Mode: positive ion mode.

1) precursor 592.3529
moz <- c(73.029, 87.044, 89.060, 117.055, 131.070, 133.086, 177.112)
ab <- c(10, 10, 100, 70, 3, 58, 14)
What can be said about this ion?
Likely COC(=O)COCCOCCOCCOCCOCCOCCOCCOCCOCCOCCOCCO (C25H50O14, [M+NH4]+). Class: Carboxylic acids and derivatives. Confidence 0.72. RT 3.1 min.
Assigned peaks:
177.112 C8H17O4+ (*CCOCCOCCOCCO)
117.055 C5H9O3+
89.060 C4H9O2+ (*CCOCCO)
87.044 C4H7O2+
73.029 C3H5O2+
Candidates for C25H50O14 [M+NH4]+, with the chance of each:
0.72 COC(=O)COCCOCCOCCOCCOCCOCCOCCOCCOCCOCCOCCO
0.28 not listed

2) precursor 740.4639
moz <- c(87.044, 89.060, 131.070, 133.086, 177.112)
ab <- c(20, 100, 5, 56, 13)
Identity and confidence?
Likely HO-PEG16-OH, OCCOCCOCCOCCOCCOCCOCCOCCOCCOCCOCCOCCOCCOCCOCCOCCO (C32H66O17, [M+NH4]+). Class: Organooxygen compounds. Confidence 0.84. RT 3.2 min.
Assigned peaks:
177.112 C8H17O4+ (*CCOCCOCCOCCO)
131.070 C6H11O3+
89.060 C4H9O2+ (*CCOCCO)
87.044 C4H7O2+
Candidates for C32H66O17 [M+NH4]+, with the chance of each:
0.84 HO-PEG16-OH, OCCOCCOCCOCCOCCOCCOCCOCCOCCOCCOCCOCCOCCOCCOCCOCCO
0.16 not listed

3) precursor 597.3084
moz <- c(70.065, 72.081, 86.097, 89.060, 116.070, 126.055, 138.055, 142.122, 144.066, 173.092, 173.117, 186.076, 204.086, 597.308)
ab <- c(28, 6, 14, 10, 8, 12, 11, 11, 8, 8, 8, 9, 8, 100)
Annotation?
Small ions: 173.092 C7H13N2O3+, 144.066 C6H10NO3+, 138.055 C7H8NO2+, 126.055 C6H8NO2+, 116.070 C5H10NO2+, 89.060 C4H9O2+, 86.097 C5H12N+, 72.081 C4H10N+, 70.065 C4H8N+. Possible markers: 89.060 (polyethylene glycol unit), 86.097 (leucine or isoleucine immonium), 70.065 (proline immonium). Candidate ion formulas, none certain: C23H45N6O12+ 0.20. RT 3.1 min.

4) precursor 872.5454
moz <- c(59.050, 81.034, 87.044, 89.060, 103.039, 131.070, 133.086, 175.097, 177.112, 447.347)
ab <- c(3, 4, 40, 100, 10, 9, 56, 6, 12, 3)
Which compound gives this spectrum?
Likely OCCOCCOCCOCCOCCOCCOCCOCCOCCOCCOCCOCCOCCOCCOCCOCCOCCOCCOCCO (C38H78O20, [M+NH4]+). Class: Organooxygen compounds. Confidence 0.72. RT 3.4 min.
Assigned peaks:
177.112 C8H17O4+ (*CCOCCOCCOCCO)
175.097 C8H15O4+
131.070 C6H11O3+
103.039 C4H7O3+
89.060 C4H9O2+ (*CCOCCO)
87.044 C4H7O2+
Candidates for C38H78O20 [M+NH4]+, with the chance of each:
0.72 OCCOCCOCCOCCOCCOCCOCCOCCOCCOCCOCCOCCOCCOCCOCCOCCOCCOCCOCCO
0.28 not listed

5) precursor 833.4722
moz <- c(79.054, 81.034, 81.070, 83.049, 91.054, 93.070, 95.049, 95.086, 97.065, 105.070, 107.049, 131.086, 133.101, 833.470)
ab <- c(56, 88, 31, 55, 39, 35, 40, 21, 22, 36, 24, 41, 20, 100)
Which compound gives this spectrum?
[M+Na]+ of C36H74O19; best candidate, uncertain: OCCOCCOCCOCCOCCOCCOCCOCCOCCOCCOCCOCCOCCOCCOCCOCCOCCOCCO. Class: Organooxygen compounds. This ion alone may not settle the call. Confidence 0.64. RT 3.4 min.
Assigned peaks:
833.470 precursor
131.086 C10H11+
107.049 C7H7O+
105.070 C8H9+
97.065 C6H9O+
95.086 C7H11+
95.049 C6H7O+
93.070 C7H9+
91.054 C7H7+
83.049 C5H7O+
81.070 C6H9+
81.034 C5H5O+
79.054 C6H7+

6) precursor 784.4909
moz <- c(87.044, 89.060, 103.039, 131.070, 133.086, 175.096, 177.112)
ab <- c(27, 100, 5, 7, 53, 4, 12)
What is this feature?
Likely HO-PEG17-OH, OCCOCCOCCOCCOCCOCCOCCOCCOCCOCCOCCOCCOCCOCCOCCOCCOCCO (C34H70O18, [M+NH4]+). Class: Organooxygen compounds. Confidence 0.87. RT 3.3 min.
Assigned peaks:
177.112 C8H17O4+ (*CCOCCOCCOCCO)
175.096 C8H15O4+
131.070 C6H11O3+
103.039 C4H7O3+
89.060 C4H9O2+ (*CCOCCO)
87.044 C4H7O2+
Candidates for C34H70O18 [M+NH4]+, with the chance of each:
0.87 HO-PEG17-OH, OCCOCCOCCOCCOCCOCCOCCOCCOCCOCCOCCOCCOCCOCCOCCOCCOCCO
0.13 not listed

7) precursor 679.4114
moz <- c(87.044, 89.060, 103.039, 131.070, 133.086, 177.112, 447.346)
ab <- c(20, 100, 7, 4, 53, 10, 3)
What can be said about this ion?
Likely HO-PEG15-OH, OCCOCCOCCOCCOCCOCCOCCOCCOCCOCCOCCOCCOCCOCCOCCO (C30H62O16, [M+H]+). Class: Organooxygen compounds. Confidence 0.86. RT 3.2 min.
Assigned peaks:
177.112 C8H17O4+ (*CCOCCOCCOCCO)
131.070 C6H11O3+
103.039 C4H7O3+
89.060 C4H9O2+ (*CCOCCO)
87.044 C4H7O2+
Candidates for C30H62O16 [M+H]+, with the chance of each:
0.86 HO-PEG15-OH, OCCOCCOCCOCCOCCOCCOCCOCCOCCOCCOCCOCCOCCOCCOCCO
0.14 not listed

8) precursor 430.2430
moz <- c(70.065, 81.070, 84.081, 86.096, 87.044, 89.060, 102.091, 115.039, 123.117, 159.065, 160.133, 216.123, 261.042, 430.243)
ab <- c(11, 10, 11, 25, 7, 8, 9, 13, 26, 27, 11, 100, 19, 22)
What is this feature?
Ion formula probably C21H36NO8+. Confidence 0.58. RT 3.2 min.
Assigned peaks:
430.243 precursor
216.123 C10H18NO4+
160.133 C8H18NO2+
159.065 C7H11O4+
123.117 C9H15+
115.039 C5H7O3+
102.091 C5H12NO+
89.060 C4H9O2+
87.044 C4H7O2+
86.096 C5H12N+
84.081 C5H10N+
81.070 C6H9+
70.065 C4H8N+
Candidates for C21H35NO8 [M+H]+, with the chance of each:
0.14 CC1(C)CC(OC(=O)CCCC(=O)O)CC(C)(C)N1CCOC(=O)CCCC(=O)O (in silico)
0.86 not listed

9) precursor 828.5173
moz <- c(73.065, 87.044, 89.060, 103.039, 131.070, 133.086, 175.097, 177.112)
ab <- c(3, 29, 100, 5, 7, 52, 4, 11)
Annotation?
Likely OCCOCCOCCOCCOCCOCCOCCOCCOCCOCCOCCOCCOCCOCCOCCOCCOCCOCCO (C36H74O19, [M+NH4]+). Class: Organooxygen compounds. Confidence 0.70. RT 3.4 min.
Assigned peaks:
177.112 C8H17O4+ (*CCOCCOCCOCCO)
131.070 C6H11O3+
103.039 C4H7O3+
89.060 C4H9O2+ (*CCOCCO)
87.044 C4H7O2+
Candidates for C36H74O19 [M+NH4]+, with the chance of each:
0.70 OCCOCCOCCOCCOCCOCCOCCOCCOCCOCCOCCOCCOCCOCCOCCOCCOCCOCCO
0.30 not listed

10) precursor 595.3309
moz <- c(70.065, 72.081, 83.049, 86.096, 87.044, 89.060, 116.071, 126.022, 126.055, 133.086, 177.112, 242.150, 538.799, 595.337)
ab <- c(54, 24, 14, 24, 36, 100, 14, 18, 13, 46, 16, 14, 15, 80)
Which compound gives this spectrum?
Small ions: 116.071 C5H10NO2+, 89.060 C4H9O2+, 87.044 C4H7O2+, 86.096 C5H12N+, 83.049 C5H7O+, 72.081 C4H10N+, 70.065 C4H8N+. Possible markers: 89.060 (polyethylene glycol unit), 86.096 (leucine or isoleucine immonium), 70.065 (proline immonium). RT 3.4 min.

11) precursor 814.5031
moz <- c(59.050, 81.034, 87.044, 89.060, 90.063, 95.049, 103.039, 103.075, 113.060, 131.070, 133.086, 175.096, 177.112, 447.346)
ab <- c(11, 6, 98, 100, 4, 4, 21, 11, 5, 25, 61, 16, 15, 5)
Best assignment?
Likely formula C35H72O19 ([M+NH4]+, ion C35H76NO19+). This scan alone may not settle the call. Confidence 0.72. RT 3.4 min.
Assigned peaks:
447.346 C28H47O4+
177.112 C8H17O4+
175.096 C8H15O4+
131.070 C6H11O3+
113.060 C6H9O2+
103.075 C5H11O2+
103.039 C4H7O3+
89.060 C4H9O2+
87.044 C4H7O2+
81.034 C5H5O+
59.050 C3H7O+

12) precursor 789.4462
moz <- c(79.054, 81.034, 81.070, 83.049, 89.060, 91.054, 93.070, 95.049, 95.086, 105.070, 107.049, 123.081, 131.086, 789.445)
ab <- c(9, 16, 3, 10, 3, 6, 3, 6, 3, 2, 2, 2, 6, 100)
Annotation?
Ion formula probably C36H69O18+. This ion alone may not settle the call. Confidence 0.59. RT 3.3 min.
Assigned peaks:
789.445 precursor
131.086 C10H11+
123.081 C8H11O+
107.049 C7H7O+
105.070 C8H9+
95.086 C7H11+
95.049 C6H7O+
93.070 C7H9+
91.054 C7H7+
89.060 C4H9O2+
83.049 C5H7O+
81.070 C6H9+
81.034 C5H5O+
79.054 C6H7+

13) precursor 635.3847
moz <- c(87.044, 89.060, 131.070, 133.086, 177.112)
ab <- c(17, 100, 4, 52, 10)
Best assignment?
Likely HO-PEG14-OH, OCCOCCOCCOCCOCCOCCOCCOCCOCCOCCOCCOCCOCCOCCO (C28H58O15, [M+H]+). Class: Organooxygen compounds. Confidence 0.83. RT 3.1 min.
Assigned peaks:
177.112 C8H17O4+ (*CCOCCOCCOCCO)
89.060 C4H9O2+ (*CCOCCO)
87.044 C4H7O2+
Candidates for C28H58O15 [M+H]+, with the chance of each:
0.83 HO-PEG14-OH, OCCOCCOCCOCCOCCOCCOCCOCCOCCOCCOCCOCCOCCOCCO
0.17 not listed

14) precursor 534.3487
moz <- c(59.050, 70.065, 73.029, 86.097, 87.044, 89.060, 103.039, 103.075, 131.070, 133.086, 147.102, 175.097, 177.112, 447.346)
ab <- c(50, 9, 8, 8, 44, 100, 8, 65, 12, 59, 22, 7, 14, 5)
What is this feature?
Likely COCCOCCOCCOCCOCCOCCOCCOCCOCCOCCOCCO (C23H48O12, [M+NH4]+). Class: Organooxygen compounds. Confidence 0.71. RT 3.1 min.
Assigned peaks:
177.112 C8H17O4+
175.097 C8H15O4+
147.102 C7H15O3+ (*CCOCCOCCOC)
131.070 C6H11O3+
103.075 C5H11O2+ (*CCOCCOC)
103.039 C4H7O3+
89.060 C4H9O2+
87.044 C4H7O2+
73.029 C3H5O2+
59.050 C3H7O+
Candidates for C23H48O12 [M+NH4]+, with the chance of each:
0.71 COCCOCCOCCOCCOCCOCCOCCOCCOCCOCCOCCO
0.29 not listed

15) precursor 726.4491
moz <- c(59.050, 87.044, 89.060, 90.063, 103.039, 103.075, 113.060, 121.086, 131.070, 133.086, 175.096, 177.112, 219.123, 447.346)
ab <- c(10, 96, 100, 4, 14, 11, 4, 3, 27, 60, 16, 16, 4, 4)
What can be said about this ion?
Likely formula C31H64O17 ([M+NH4]+, ion C31H68NO17+). Confidence 0.71. RT 3.2 min.
Assigned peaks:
177.112 C8H17O4+
175.096 C8H15O4+
131.070 C6H11O3+
103.075 C5H11O2+
103.039 C4H7O3+
89.060 C4H9O2+
87.044 C4H7O2+
59.050 C3H7O+

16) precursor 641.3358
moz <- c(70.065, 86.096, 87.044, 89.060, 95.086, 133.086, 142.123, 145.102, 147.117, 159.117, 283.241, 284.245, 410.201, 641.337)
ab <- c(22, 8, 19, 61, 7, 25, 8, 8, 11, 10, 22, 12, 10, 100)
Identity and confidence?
Small ions: 159.117 C12H15+, 147.117 C11H15+, 145.102 C11H13+, 142.123 C8H16NO+, 95.086 C7H11+, 89.060 C4H9O2+, 87.044 C4H7O2+, 86.096 C5H12N+, 70.065 C4H8N+. Possible markers: 89.060 (polyethylene glycol unit), 70.065 (proline immonium). RT 3.3 min.

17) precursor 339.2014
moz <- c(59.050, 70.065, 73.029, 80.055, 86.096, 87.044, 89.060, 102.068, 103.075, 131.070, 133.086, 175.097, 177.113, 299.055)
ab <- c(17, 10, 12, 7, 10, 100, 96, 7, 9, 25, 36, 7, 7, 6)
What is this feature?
Likely formula C15H30O8 ([M+H]+, ion C15H31O8+). Confidence 0.90. RT 3.4 min.
Assigned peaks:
177.113 C8H17O4+
175.097 C8H15O4+
131.070 C6H11O3+
103.075 C5H11O2+
89.060 C4H9O2+
87.044 C4H7O2+
73.029 C3H5O2+
59.050 C3H7O+
Candidates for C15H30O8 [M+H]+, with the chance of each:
0.32 COCCOCCOCCOCCOCCOCCC(=O)OC
0.68 not listed

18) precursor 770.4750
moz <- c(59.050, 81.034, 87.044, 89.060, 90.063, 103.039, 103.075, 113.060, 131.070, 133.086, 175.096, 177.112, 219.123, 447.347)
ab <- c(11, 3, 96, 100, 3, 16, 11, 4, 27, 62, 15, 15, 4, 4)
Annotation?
Ion formula probably C33H72NO18+. Confidence 0.62. RT 3.3 min.
Assigned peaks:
177.112 C8H17O4+
175.096 C8H15O4+
131.070 C6H11O3+
113.060 C6H9O2+
103.075 C5H11O2+
103.039 C4H7O3+
89.060 C4H9O2+
87.044 C4H7O2+
59.050 C3H7O+

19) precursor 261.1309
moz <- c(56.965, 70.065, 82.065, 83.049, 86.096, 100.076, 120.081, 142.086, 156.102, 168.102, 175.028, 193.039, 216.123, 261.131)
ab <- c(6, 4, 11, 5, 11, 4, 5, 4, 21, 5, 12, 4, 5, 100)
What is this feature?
Small ions: 168.102 C9H14NO2+, 156.102 C8H14NO2+, 120.081 C8H10N+, 100.076 C5H10NO+, 86.096 C5H12N+, 83.049 C5H7O+, 82.065 C5H8N+, 70.065 C4H8N+. Possible markers: 120.081 (phenylalanine immonium), 86.096 (leucine or isoleucine immonium), 70.065 (proline immonium). RT 3.2 min.

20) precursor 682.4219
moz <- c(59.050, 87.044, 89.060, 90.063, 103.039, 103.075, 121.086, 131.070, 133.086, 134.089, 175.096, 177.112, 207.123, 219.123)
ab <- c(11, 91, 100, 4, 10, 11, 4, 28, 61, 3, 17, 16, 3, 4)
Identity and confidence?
Likely formula C29H60O16 ([M+NH4]+, ion C29H64NO16+). Confidence 0.76. RT 3.2 min.
Assigned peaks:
177.112 C8H17O4+
175.096 C8H15O4+
131.070 C6H11O3+
121.086 C5H13O3+
103.075 C5H11O2+
103.039 C4H7O3+
89.060 C4H9O2+
87.044 C4H7O2+
59.050 C3H7O+

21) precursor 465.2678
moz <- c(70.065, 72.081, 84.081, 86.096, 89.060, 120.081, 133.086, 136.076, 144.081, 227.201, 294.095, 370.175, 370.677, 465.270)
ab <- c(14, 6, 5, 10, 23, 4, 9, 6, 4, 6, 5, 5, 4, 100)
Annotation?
Ion formula probably C23H37N4O6+. This scan alone may not settle the call. Confidence 0.62. RT 3.2 min.
Assigned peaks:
465.270 precursor
370.175 C20H24N3O4+
294.095 C12H14N4O5+•
227.201 C14H27O2+
144.081 C10H10N+
136.076 C8H10NO+
120.081 C8H10N+
86.096 C5H12N+
84.081 C5H10N+
72.081 C4H10N+
70.065 C4H8N+

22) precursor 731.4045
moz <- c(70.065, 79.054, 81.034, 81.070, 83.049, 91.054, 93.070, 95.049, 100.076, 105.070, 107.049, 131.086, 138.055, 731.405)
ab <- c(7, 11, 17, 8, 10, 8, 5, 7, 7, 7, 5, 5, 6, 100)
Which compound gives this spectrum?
Small ions: 138.055 C7H8NO2+, 131.086 C10H11+, 107.049 C7H7O+, 105.070 C8H9+, 100.076 C5H10NO+, 95.049 C6H7O+, 93.070 C7H9+, 91.054 C7H7+, 83.049 C5H7O+, 81.070 C6H9+, 81.034 C5H5O+, 79.054 C6H7+, 70.065 C4H8N+. Possible markers: 91.054 (benzyl or tropylium), 70.065 (proline immonium). RT 3.2 min.

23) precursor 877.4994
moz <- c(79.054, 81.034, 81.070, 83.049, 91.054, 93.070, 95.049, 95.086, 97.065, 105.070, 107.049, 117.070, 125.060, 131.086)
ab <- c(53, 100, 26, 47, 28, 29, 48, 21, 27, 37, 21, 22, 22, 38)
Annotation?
Likely formula C20H38O10 ([2M+H]+, ion C40H77O20+). This ion alone may not settle the call. Confidence 0.72. RT 3.4 min.
Assigned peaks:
131.086 C10H11+
125.060 C7H9O2+
117.070 C9H9+
107.049 C7H7O+
105.070 C8H9+
97.065 C6H9O+
95.086 C7H11+
95.049 C6H7O+
93.070 C7H9+
91.054 C7H7+
83.049 C5H7O+
81.070 C6H9+
81.034 C5H5O+
79.054 C6H7+

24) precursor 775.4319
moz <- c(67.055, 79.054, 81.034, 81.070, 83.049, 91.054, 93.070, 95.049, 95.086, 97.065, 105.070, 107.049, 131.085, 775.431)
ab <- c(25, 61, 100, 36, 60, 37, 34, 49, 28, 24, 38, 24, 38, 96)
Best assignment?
Small ions: 131.085 C10H11+, 107.049 C7H7O+, 105.070 C8H9+, 97.065 C6H9O+, 95.086 C7H11+, 95.049 C6H7O+, 93.070 C7H9+, 91.054 C7H7+, 83.049 C5H7O+, 81.070 C6H9+, 81.034 C5H5O+, 79.054 C6H7+, 67.055 C5H7+. Possible markers: 91.054 (benzyl or tropylium). RT 3.3 min.

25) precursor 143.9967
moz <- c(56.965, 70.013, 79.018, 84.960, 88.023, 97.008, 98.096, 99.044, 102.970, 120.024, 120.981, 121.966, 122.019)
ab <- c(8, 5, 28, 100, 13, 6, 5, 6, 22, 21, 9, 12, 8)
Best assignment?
Likely inorganic or metal-containing ion. This scan alone may not settle the call. Confidence 0.78. RT 3.4 min.

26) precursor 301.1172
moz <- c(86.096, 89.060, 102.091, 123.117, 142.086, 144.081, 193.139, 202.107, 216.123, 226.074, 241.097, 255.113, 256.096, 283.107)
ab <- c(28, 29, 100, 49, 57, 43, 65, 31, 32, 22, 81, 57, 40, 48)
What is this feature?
Ion formula probably C16H17N2O4+. Confidence 0.79. RT 3.1 min.
Assigned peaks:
283.107 C16H15N2O3+
256.096 C15H14NO3+
255.113 C15H15N2O2+
241.097 C14H13N2O2+
226.074 C13H10N2O2+•
144.081 C10H10N+
142.086 C7H12NO2+

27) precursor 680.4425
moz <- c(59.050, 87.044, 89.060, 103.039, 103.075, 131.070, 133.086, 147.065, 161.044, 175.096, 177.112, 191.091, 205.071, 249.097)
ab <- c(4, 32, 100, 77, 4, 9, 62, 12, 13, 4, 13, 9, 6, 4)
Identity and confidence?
Likely formula C30H62O15 ([M+NH4]+, ion C30H66NO15+). Confidence 0.81. RT 3.1 min.
Assigned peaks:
205.071 C8H13O6+
191.091 C8H15O5+
177.112 C8H17O4+
161.044 C6H9O5+
147.065 C6H11O4+
131.070 C6H11O3+
103.039 C4H7O3+
89.060 C4H9O2+
87.044 C4H7O2+

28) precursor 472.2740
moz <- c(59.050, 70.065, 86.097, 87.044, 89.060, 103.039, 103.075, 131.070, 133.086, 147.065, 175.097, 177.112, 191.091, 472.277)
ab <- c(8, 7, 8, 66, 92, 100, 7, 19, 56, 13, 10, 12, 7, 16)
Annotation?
Likely formula C20H38O11 ([M+NH4]+, ion C20H42NO11+). Confidence 0.85. RT 3.1 min.
Assigned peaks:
472.277 precursor
191.091 C8H15O5+
177.112 C8H17O4+
175.097 C8H15O4+
147.065 C6H11O4+
131.070 C6H11O3+
103.075 C5H11O2+
103.039 C4H7O3+
89.060 C4H9O2+
87.044 C4H7O2+
59.050 C3H7O+
Candidates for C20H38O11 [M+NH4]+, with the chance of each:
0.15 O=C1COCCOCCOCCOCCOCCOCCOCCOCCOCCO1 (in silico)
0.03 C=COCCOCCOCCOCCOCCOCCOCCOCCOCC(=O)O
0.82 not listed

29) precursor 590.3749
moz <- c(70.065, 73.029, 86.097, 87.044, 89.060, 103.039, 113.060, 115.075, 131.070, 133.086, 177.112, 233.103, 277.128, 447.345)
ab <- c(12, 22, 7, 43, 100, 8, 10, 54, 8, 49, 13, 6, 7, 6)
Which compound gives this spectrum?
Ion formula probably C26H56NO13+. Confidence 0.68. RT 3.4 min.
Assigned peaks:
277.128 C12H21O7+
177.112 C8H17O4+
131.070 C6H11O3+
115.075 C6H11O2+
113.060 C6H9O2+
103.039 C4H7O3+
89.060 C4H9O2+
87.044 C4H7O2+
73.029 C3H5O2+
Candidates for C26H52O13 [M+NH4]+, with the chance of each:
0.34 C=COCCOCCOCCOCCOCCOCCOCCOCCOCCOCCOCCOCCO
0.04 CC(C)(C)OC(=O)COCCOCCOCCOCCOCCOCCOCCOCCOCCOCCO
0.62 not listed

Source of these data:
Species: Homo sapiens
Acquired on: Q Exactive
Study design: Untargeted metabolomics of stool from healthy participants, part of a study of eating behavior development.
Extract: ethanol-water (9:1)
Clinical group: healthy
Method: C18 RP-UHPLC, Q Exactive, positive mode
Material: stool
Study: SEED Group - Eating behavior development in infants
Tags: Metabolomics
Repository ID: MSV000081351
